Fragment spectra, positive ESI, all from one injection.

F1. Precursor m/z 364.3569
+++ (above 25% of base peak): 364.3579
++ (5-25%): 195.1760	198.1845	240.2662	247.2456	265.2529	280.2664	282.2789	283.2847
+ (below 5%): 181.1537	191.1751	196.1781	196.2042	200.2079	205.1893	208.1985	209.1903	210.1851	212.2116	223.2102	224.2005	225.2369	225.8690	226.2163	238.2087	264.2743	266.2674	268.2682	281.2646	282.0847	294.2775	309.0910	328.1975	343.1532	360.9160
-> Ion formula probably C24H46NO+. A better scan would help confirm this. Retention 9.2 min.

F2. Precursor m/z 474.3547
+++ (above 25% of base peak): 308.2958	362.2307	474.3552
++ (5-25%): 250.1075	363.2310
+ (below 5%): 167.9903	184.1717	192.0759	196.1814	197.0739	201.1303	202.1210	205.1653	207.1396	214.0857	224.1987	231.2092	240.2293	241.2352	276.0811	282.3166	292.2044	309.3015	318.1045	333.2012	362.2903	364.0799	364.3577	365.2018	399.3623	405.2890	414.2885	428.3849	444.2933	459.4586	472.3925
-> Ion formula probably C29H48NO4+. A better scan would help confirm this. Retention 9.3 min.

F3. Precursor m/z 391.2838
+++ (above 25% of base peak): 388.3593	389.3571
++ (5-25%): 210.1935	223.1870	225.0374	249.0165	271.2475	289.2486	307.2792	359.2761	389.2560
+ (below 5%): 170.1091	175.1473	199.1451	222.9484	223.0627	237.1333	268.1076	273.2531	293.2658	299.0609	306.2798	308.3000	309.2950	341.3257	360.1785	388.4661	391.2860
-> Ion formula probably C24H39O4+. A better scan would help confirm this. Some main peaks are unassigned, so the spectrum may be mixed. Retention 9.3 min.

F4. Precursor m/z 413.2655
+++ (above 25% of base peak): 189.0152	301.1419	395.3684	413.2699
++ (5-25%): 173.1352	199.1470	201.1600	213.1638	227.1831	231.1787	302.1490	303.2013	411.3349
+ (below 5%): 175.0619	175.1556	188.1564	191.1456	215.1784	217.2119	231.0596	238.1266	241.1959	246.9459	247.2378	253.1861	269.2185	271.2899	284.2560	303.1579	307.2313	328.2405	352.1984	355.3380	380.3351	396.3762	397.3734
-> [M+Na]+ of C24H38O4; a weak lead is Dioctyl Phthalate, CCCCCCCCOC(=O)c1ccccc1C(=O)OCCCCCCCC or something close to it. Likely class: Benzene and substituted derivatives. Retention 9.3 min.
Ranked candidates for C24H38O4 [M+Na]+: Dioctyl Phthalate, CCCCCCCCOC(=O)c1ccccc1C(=O)OCCCCCCCC, p=0.32; Diisooctyl phthalate, CC(C)CCCCCOC(=O)c1ccccc1C(=O)OCCCCCC(C)C, p=0.08; something else, p=0.60

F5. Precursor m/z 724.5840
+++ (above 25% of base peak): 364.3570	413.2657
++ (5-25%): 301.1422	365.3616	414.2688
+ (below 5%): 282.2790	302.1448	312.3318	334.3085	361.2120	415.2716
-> Likely formula C44H79NO5 ([M+Na]+, ion C44H79NNaO5+). A better scan would help confirm this. Retention 9.3 min.
Ranked candidates for C44H79NO5 [M+Na]+: Aramchol, CCCCCCCCCCCCCCCCCCCC(=O)NC1CCC2(C)C(C1)CC(O)C1C2CC(O)C2(C)C(C(C)CCC(=O)O)CCC12, p=0.36; something else, p=0.64

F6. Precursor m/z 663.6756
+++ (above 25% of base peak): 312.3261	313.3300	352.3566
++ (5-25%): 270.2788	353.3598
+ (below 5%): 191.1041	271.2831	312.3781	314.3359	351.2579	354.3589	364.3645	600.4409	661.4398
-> Ion formula probably C43H87N2O2+. Retention 9.4 min.

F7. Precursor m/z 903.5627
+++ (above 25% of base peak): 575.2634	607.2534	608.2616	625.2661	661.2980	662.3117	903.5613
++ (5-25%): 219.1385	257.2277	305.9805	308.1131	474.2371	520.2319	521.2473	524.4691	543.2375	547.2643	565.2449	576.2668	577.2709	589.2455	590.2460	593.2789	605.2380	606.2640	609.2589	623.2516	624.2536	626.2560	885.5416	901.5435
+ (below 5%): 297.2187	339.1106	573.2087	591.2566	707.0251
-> Likely formula C55H74N4O7 ([M+H]+, ion C55H75N4O7+). Likely class: Tetrapyrroles and derivatives. Retention 9.4 min.

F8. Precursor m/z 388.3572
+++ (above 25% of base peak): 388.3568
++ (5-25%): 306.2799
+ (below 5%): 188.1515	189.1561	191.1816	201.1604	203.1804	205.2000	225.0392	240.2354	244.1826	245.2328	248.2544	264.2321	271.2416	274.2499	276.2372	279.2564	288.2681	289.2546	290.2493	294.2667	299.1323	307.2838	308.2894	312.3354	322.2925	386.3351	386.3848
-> Ion formula probably C26H46NO+. Retention 9.4 min.
Ranked candidates for C26H45NO [M+H]+: C=CCCCCCCCN(C(=O)C1CCCC2CCCCC21)C1CCCCC1, p=0.06; CC(C)C1CCC2C(CCC3C(C)(C(=O)NC4CCCCC4)CCCC23C)C1, p=0.04; something else, p=0.90

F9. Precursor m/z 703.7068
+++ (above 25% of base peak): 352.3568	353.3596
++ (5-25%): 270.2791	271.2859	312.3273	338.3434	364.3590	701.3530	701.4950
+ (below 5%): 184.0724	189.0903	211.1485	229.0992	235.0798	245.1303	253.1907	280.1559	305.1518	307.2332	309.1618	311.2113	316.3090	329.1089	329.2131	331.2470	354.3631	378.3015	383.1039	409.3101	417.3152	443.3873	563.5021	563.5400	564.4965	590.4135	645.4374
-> Possibly a dimer of the ion at 352.3568. Tentative formulas, best first: C46H91N2O2+, score 0.25. Retention 9.4 min.

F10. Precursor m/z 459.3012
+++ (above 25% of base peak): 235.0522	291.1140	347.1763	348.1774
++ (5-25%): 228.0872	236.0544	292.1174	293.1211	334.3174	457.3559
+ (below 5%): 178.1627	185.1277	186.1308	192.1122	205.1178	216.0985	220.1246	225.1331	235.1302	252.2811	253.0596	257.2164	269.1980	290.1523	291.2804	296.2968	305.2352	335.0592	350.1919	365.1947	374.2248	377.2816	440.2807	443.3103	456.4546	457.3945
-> Ion formula probably C28H44O3P+. A better scan would help confirm this. Retention 9.4 min.

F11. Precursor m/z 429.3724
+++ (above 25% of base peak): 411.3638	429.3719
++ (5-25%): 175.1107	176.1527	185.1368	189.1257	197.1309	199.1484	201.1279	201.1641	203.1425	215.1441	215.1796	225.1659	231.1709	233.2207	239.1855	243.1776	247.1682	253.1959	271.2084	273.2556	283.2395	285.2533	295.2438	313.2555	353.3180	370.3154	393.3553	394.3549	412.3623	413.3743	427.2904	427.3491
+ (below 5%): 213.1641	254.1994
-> The ion is C29H49O2+. Retention 9.5 min.

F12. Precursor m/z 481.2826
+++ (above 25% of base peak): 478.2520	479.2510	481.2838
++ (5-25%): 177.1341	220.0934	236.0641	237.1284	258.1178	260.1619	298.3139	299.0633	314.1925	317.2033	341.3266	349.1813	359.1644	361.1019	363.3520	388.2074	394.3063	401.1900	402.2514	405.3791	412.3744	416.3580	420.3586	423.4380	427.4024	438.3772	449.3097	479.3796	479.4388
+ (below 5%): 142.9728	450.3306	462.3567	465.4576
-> Ion formula probably C28H43NaO3P+. This ion alone may not settle the call. Some main peaks are unassigned, so the spectrum may be mixed. Retention 9.5 min.

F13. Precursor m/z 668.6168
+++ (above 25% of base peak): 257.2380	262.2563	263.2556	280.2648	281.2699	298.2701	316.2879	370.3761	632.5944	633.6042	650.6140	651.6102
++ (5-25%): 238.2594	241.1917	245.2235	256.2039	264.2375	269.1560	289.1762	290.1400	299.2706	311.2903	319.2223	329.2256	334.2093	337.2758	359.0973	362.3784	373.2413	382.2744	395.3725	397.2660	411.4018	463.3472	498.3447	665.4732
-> Losses from the precursor: 2 H2O to 632.5944. Ion formula probably C41H82NO5+. Some main peaks are unassigned, so the spectrum may be mixed. Retention 9.5 min.

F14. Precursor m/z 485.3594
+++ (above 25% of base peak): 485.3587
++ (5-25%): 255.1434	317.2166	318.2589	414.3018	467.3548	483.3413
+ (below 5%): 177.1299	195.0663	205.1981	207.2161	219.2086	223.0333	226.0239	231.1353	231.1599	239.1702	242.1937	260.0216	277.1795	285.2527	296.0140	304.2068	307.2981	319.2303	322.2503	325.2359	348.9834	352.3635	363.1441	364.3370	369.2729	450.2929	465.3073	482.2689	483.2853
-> Ion formula probably C29H50NaO4+. This ion alone may not settle the call. Retention 9.5 min.

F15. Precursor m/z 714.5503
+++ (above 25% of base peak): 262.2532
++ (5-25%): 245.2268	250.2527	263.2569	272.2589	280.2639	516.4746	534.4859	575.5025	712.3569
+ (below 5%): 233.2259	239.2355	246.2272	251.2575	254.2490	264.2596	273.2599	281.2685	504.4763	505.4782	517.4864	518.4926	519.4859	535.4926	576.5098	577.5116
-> Tentatively the lipid HexCer 34:2;O3 (C40H75NO9, [M+H]+). Retention 9.6 min.

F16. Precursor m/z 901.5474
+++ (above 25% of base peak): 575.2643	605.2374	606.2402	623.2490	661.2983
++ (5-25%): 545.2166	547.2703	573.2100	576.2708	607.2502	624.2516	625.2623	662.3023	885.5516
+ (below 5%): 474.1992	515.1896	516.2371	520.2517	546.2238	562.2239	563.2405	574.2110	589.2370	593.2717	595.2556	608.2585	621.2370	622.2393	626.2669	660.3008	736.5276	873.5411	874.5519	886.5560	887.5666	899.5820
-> Likely formula C55H72N4O7 ([M+H]+, ion C55H73N4O7+). Likely class: Tetrapyrroles and derivatives. Retention 9.6 min.
Ranked candidates for C55H72N4O7 [M+H]+: C=Cc1c(C)c2cc3nc(c4c5[nH]c(cc6nc(cc1[nH]2)C(C=O)=C6CC)c(C)c5C(=O)C4(O)C(=O)OC)C(CCC(=O)OCC=C(C)CCCC(C)CCCC(C)CCCC(C)C)C3C, p=0.27; C=CC1=C(C)C2=NC1=CC1=NC(=CC3=NC4=C(C5=NC(=C2)C(C)C5CCC(=O)OCC=C(C)CCCC(C)CCCC(C)CCCC(C)C)C2(C(=O)OC)OOC2(O)C4=C3C)C(CC)=C1C, p=0.04; something else, p=0.69

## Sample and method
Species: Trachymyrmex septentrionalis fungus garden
MS platform: maXis
Study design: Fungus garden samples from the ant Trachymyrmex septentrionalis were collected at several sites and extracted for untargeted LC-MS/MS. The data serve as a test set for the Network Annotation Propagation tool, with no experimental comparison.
Material: fungus garden
Method: C18 reversed phase, ESI, maXis Q-TOF
Extract: dichloromethane/methanol
Study: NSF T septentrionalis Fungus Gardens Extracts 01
